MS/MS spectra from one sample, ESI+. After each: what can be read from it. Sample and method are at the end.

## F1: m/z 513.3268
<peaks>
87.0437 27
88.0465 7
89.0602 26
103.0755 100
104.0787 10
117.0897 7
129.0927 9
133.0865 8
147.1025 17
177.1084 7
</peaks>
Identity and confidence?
Ion formula probably C24H49O11+. Retention 4.2 min.
Peak formulas, by exact mass: m/z 87.0437 C4H7O2+; m/z 89.0602 C4H9O2+; m/z 103.0755 C5H11O2+; m/z 117.0897 C6H13O2+; m/z 129.0927 C7H13O2+; m/z 133.0865 C6H13O3+; m/z 147.1025 C7H15O3+

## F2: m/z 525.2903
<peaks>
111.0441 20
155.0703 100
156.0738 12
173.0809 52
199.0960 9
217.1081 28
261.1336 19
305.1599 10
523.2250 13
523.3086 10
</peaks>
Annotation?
Likely formula C24H44O12 ([M+H]+, ion C24H45O12+). Retention 4.2 min.
Peak formulas, by exact mass: m/z 111.0441 C6H7O2+; m/z 155.0703 C8H11O3+; m/z 173.0809 C8H13O4+; m/z 199.0960 C10H15O4+; m/z 217.1081 C10H17O5+; m/z 261.1336 C12H21O6+; m/z 305.1599 C14H25O7+

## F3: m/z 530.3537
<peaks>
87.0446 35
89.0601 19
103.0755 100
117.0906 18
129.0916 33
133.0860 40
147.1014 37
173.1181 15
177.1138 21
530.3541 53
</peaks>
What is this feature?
Likely formula C24H48O11 ([M+NH4]+, ion C24H52NO11+). Retention 4.2 min.
Possible structures for C24H48O11 [M+NH4]+ (probability): C=CCOCCOCCOCCOCCOCCOCCOCCOCCOCCOCCOC, p=0.54; C=COCCCOCCOCCOCCOCCOCCOCCOCCOCCOCCOC, p=0.03; other, p=0.43
Peak formulas, by exact mass: m/z 87.0446 C4H7O2+; m/z 89.0601 C4H9O2+; m/z 103.0755 C5H11O2+; m/z 117.0906 C6H13O2+; m/z 129.0916 C7H13O2+; m/z 133.0860 C6H13O3+; m/z 147.1014 C7H15O3+; m/z 173.1181 C9H17O3+; m/z 177.1138 C8H17O4+; m/z 530.3541 C24H52NO11+ (precursor)

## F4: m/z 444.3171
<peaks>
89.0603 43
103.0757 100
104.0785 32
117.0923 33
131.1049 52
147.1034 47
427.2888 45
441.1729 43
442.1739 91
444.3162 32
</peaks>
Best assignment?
Ion formula C20H46NO9+; adduct and structure open. Class: Organooxygen compounds. This scan alone may not settle the call. Retention 4.2 min.
Peak formulas, by exact mass: m/z 89.0603 C4H9O2+; m/z 103.0757 C5H11O2+; m/z 117.0923 C6H13O2+; m/z 131.1049 C7H15O2+; m/z 147.1034 C7H15O3+; m/z 427.2888 C20H43O9+ loss of NH3; m/z 444.3162 C20H46NO9+ (precursor)

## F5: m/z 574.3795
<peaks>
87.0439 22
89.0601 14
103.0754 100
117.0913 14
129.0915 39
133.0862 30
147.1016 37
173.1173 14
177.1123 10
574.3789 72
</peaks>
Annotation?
Likely formula C26H52O12 ([M+NH4]+, ion C26H56NO12+). This scan alone may not settle the call. Retention 4.2 min.
Possible structures for C26H52O12 [M+NH4]+ (probability): C=CCOCCOCCOCCOCCOCCOCCOCCOCCOCCOCCOCCOC, p=0.45; COCCOCCOCCOCCOCCOCCOCCOCCOCCOCCOC1CCCCO1, p=0.06; COCCOCCOCCOCCOCCOCCOCCOCCOCCOCCC(=O)OC(C)(C)C, p=0.04; other, p=0.45
Peak formulas, by exact mass: m/z 87.0439 C4H7O2+; m/z 89.0601 C4H9O2+; m/z 103.0754 C5H11O2+; m/z 117.0913 C6H13O2+; m/z 129.0915 C7H13O2+; m/z 133.0862 C6H13O3+; m/z 147.1016 C7H15O3+; m/z 173.1173 C9H17O3+; m/z 177.1123 C8H17O4+; m/z 574.3789 C26H56NO12+ (precursor)

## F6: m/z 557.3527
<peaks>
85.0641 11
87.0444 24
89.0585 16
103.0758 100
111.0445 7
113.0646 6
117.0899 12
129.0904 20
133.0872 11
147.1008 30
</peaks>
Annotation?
Tentatively C=CCOCCOCCOCCOCCOCCOCCOCCOCCOCCOCCOCCOC (C26H52O12, [M+H]+). Retention 4.2 min.
Possible structures for C26H52O12 [M+H]+ (probability): C=CCOCCOCCOCCOCCOCCOCCOCCOCCOCCOCCOCCOC, p=0.56; COCCOCCOCCOCCOCCOCCOCCOCCOCCOCCOC1CCCCO1, p=0.06; C=COCCCOCCOCCOCCOCCOCCOCCOCCOCCOCCOCCOC, p=0.03; other, p=0.35
Peak formulas, by exact mass: m/z 85.0641 C5H9O+; m/z 87.0444 C4H7O2+; m/z 89.0585 C4H9O2+; m/z 103.0758 C5H11O2+; m/z 111.0445 C6H7O2+; m/z 117.0899 C6H13O2+; m/z 129.0904 C7H13O2+; m/z 133.0872 C6H13O3+; m/z 147.1008 C7H15O3+

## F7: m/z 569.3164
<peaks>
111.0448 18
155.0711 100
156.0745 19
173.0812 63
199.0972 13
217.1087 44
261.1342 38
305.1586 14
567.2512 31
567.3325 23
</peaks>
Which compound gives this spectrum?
Likely formula C26H48O13 ([M+H]+, ion C26H49O13+). Retention 4.2 min.
Peak formulas, by exact mass: m/z 111.0448 C6H7O2+; m/z 155.0711 C8H11O3+; m/z 173.0812 C8H13O4+; m/z 199.0972 C10H15O4+; m/z 217.1087 C10H17O5+; m/z 261.1342 C12H21O6+; m/z 305.1586 C14H25O7+

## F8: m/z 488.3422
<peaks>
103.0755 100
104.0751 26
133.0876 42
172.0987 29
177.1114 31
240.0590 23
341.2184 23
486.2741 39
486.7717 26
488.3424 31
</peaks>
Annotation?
Ion formula C22H50NO10+; adduct and structure open. This scan alone may not settle the call. Some main peaks are unassigned, so the spectrum may be mixed. Retention 4.3 min.

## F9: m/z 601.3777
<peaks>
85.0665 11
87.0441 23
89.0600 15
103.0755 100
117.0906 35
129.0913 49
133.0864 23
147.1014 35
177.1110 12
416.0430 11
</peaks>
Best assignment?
Ion formula probably C28H57O13+. Retention 4.3 min.
Peak formulas, by exact mass: m/z 85.0665 C5H9O+; m/z 87.0441 C4H7O2+; m/z 89.0600 C4H9O2+; m/z 103.0755 C5H11O2+; m/z 117.0906 C6H13O2+; m/z 129.0913 C7H13O2+; m/z 133.0864 C6H13O3+; m/z 147.1014 C7H15O3+; m/z 177.1110 C8H17O4+

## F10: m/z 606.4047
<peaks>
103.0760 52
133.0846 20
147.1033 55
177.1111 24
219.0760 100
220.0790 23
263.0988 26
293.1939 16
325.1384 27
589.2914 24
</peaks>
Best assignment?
Ion formula C27H60NO13+; adduct and structure open. This scan alone may not settle the call. Retention 4.3 min.
Peak formulas, by exact mass: m/z 103.0760 C5H11O2+; m/z 133.0846 C6H13O3+; m/z 147.1033 C7H15O3+; m/z 177.1111 C8H17O4+

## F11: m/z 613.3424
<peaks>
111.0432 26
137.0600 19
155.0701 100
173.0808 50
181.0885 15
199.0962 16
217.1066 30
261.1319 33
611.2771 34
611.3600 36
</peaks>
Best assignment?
Likely formula C28H52O14 ([M+H]+, ion C28H53O14+). Retention 4.3 min.
Peak formulas, by exact mass: m/z 111.0432 C6H7O2+; m/z 137.0600 C8H9O2+; m/z 155.0701 C8H11O3+; m/z 173.0808 C8H13O4+; m/z 199.0962 C10H15O4+; m/z 217.1066 C10H17O5+; m/z 261.1319 C12H21O6+

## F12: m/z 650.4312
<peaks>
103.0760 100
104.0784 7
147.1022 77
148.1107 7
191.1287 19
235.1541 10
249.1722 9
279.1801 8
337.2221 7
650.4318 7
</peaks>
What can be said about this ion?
Likely formula C29H60O14 ([M+NH4]+, ion C29H64NO14+). This scan alone may not settle the call. Retention 4.3 min.
Possible structures for C29H60O14 [M+NH4]+ (probability): CCOCCOCCOCCOCCOCCOCCOCCOCCOCCOCCOCCOCCOCCOC, p=0.17; other, p=0.83
Peak formulas, by exact mass: m/z 103.0760 C5H11O2+; m/z 147.1022 C7H15O3+; m/z 191.1287 C9H19O4+; m/z 235.1541 C11H23O5+; m/z 279.1801 C13H27O6+; m/z 337.2221 C16H33O7+; m/z 650.4318 C29H64NO14+ (precursor)

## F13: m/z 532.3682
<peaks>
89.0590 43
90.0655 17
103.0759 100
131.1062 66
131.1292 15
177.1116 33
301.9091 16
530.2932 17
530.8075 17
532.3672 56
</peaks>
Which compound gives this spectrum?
Likely formula C24H50O11 ([M+NH4]+, ion C24H54NO11+). This scan alone may not settle the call. Retention 4.3 min.
Possible structures for C24H50O11 [M+NH4]+ (probability): CCCOCCOCCOCCOCCOCCOCCOCCOCCOCCOCCOC, p=0.30; COCCOCCOCCOCCOCCOCCOCCOCCOCCOCCOC(C)C, p=0.25; other, p=0.45
Peak formulas, by exact mass: m/z 89.0590 C4H9O2+; m/z 103.0759 C5H11O2+; m/z 131.1062 C7H15O2+; m/z 177.1116 C8H17O4+; m/z 532.3672 C24H54NO11+ (precursor)

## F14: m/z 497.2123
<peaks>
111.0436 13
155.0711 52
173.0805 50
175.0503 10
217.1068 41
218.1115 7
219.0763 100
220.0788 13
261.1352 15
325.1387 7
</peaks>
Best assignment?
Probably not a sample metabolite as such: magnesium adduct ion, MgC17H37N4O9S+. Retention 4.4 min.

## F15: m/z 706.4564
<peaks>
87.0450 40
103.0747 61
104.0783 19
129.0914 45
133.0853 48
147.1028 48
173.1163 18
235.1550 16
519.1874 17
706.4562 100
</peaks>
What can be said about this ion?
Ion formula probably C32H68NO15+. This scan alone may not settle the call. Retention 4.4 min.
Peak formulas, by exact mass: m/z 87.0450 C4H7O2+; m/z 103.0747 C5H11O2+; m/z 129.0914 C7H13O2+; m/z 133.0853 C6H13O3+; m/z 147.1028 C7H15O3+; m/z 173.1163 C9H17O3+; m/z 235.1550 C11H23O5+; m/z 706.4562 C32H68NO15+ (precursor)

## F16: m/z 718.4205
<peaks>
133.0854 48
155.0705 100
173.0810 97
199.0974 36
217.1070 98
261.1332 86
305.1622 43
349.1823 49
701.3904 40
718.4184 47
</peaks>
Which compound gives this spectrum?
Ion formula probably C32H64NO16+. Retention 4.4 min.
Peak formulas, by exact mass: m/z 133.0854 C6H13O3+; m/z 155.0705 C8H11O3+; m/z 173.0810 C8H13O4+; m/z 199.0974 C10H15O4+; m/z 217.1070 C10H17O5+; m/z 261.1332 C12H21O6+; m/z 701.3904 C32H61O16+ loss of NH3; m/z 718.4184 C32H64NO16+ (precursor)

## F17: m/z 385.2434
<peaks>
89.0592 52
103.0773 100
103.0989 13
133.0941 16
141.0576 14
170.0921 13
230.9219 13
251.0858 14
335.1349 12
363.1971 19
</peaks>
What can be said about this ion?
Ion formula probably C17H37O9+. This scan alone may not settle the call. Some main peaks are unassigned, so the spectrum may be mixed. Retention 4.4 min.

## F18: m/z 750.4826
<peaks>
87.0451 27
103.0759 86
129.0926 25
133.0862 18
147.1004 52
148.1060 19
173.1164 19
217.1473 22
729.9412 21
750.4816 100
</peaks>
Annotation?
Fragments with one fitting formula: 87.0451 C4H7O2+. Retention 4.4 min.

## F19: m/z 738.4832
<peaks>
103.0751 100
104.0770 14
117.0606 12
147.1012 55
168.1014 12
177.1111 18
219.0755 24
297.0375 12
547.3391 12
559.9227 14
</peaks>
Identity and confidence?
No annotation. Retention 4.4 min.

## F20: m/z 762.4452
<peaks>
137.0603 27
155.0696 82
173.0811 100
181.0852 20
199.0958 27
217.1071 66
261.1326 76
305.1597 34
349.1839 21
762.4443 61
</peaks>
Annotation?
Unknown. Retention 4.4 min.

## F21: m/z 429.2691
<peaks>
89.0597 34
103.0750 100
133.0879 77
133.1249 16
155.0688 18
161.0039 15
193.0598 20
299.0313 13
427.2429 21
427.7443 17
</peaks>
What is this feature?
Ion formula probably C19H41O10+. This scan alone may not settle the call. Some main peaks are unassigned, so the spectrum may be mixed. Retention 4.5 min.

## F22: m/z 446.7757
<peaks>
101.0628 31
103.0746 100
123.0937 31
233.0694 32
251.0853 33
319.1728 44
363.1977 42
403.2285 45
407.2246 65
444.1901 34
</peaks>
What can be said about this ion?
Fragments with one fitting formula: 123.0937 C7H11N2+. Retention 4.5 min.

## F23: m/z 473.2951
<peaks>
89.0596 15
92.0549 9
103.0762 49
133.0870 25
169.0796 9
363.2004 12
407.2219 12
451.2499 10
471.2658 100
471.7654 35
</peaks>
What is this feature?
Ion formula probably C21H45O11+. Some main peaks are unassigned, so the spectrum may be mixed. Retention 4.5 min.

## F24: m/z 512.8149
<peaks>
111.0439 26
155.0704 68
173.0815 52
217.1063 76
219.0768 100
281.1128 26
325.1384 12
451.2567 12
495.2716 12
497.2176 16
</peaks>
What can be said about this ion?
No annotation. Retention 4.6 min.

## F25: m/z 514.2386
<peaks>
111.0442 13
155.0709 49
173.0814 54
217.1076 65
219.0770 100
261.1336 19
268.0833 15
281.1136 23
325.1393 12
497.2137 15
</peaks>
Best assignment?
Ion formula probably C23H36N3O10+. Retention 4.6 min.
Peak formulas, by exact mass: m/z 111.0442 C6H7O2+; m/z 155.0709 C8H11O3+; m/z 173.0814 C8H13O4+; m/z 217.1076 C10H17O5+; m/z 219.0770 C11H11N2O3+; m/z 261.1336 C12H21O6+; m/z 268.0833 C12H14NO6+; m/z 281.1136 C13H17N2O5+; m/z 325.1393 C15H21N2O6+ loss of C8H15NO4; m/z 497.2137 C23H33N2O10+ loss of NH3

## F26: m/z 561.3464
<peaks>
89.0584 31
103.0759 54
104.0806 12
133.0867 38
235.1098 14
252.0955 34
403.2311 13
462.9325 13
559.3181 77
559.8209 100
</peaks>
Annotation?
Ion formula probably C25H53O13+. Some main peaks are unassigned, so the spectrum may be mixed. Retention 4.6 min.

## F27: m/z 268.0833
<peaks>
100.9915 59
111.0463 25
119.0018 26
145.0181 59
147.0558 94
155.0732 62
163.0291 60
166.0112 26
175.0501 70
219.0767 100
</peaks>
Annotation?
Probably not a sample metabolite as such: calcium adduct ion, CaC11H18NO4+. Retention 4.6 min.

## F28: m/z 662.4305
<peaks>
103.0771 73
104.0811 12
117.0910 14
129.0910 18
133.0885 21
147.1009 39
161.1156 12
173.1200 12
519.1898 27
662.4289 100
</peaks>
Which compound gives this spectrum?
Fragments with one fitting formula: 103.0771 C5H11O2+. Retention 4.6 min.

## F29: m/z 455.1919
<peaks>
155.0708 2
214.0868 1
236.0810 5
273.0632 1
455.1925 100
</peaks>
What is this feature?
Tentatively 1,4,7,14,17,20-hexaoxacyclohexacosane-8,13,21,26-tetrone, O=C1CCCCC(=O)OCCOCCOC(=O)CCCCC(=O)OCCOCCO1 (C20H32O10, [M+Na]+). Class: Carboxylic acids and derivatives. This ion alone may not settle the call. Retention 4.7 min.
Peak formulas, by exact mass: m/z 155.0708 C8H11O3+; m/z 273.0632 C11H13O8+ loss of C9H19NaO2; m/z 455.1925 C20H32NaO10+ (precursor)

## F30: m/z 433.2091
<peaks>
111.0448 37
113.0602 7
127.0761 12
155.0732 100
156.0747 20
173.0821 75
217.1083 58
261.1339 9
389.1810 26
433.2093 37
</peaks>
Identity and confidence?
Ion formula C20H33O10+; adduct and structure open. Class: Carboxylic acids and derivatives. Retention 4.7 min.
Peak formulas, by exact mass: m/z 111.0448 C6H7O2+; m/z 113.0602 C6H9O2+; m/z 127.0761 C7H11O2+; m/z 173.0821 C8H13O4+; m/z 217.1083 C10H17O5+; m/z 261.1339 C12H21O6+ loss of C8H12O4; m/z 389.1810 C18H29O9+ loss of C2H4O; m/z 433.2093 C20H33O10+ (precursor)

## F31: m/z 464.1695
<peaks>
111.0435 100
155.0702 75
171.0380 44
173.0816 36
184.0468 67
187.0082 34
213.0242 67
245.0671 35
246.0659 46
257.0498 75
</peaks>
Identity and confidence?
Candidate ion formulas, none certain: C19H31NO10P+, score 0.20. Retention 4.7 min.

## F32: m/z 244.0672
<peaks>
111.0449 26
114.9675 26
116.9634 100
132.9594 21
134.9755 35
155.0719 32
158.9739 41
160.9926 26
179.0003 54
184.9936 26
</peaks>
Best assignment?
Losses from the precursor: C3H9N to 184.9936. Retention 4.7 min.

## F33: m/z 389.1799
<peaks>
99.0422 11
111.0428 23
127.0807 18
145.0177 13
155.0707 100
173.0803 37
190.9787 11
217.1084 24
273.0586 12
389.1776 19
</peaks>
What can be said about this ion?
Ion formula probably C18H29O9+. May be an in-source fragment. Retention 4.7 min.
Peak formulas, by exact mass: m/z 111.0428 C6H7O2+; m/z 155.0707 C8H11O3+; m/z 173.0803 C8H13O4+; m/z 217.1084 C10H17O5+ loss of C8H12O4; m/z 273.0586 C11H13O8+ loss of C7H16O; m/z 389.1776 C18H29O9+ (precursor)

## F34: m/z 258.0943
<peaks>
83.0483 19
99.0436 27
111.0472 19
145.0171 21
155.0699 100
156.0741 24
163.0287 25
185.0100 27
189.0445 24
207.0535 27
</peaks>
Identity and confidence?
Candidate ion formulas, none certain: C11H16NO6+, score 0.10. Retention 4.8 min.

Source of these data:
MS platform: maXis
Sample metadata: run type: blank; method: C18 reversed phase, positive mode, LC-MS/MS, maXis Impact
Title: Swab background analysis of catchall buccal swabs
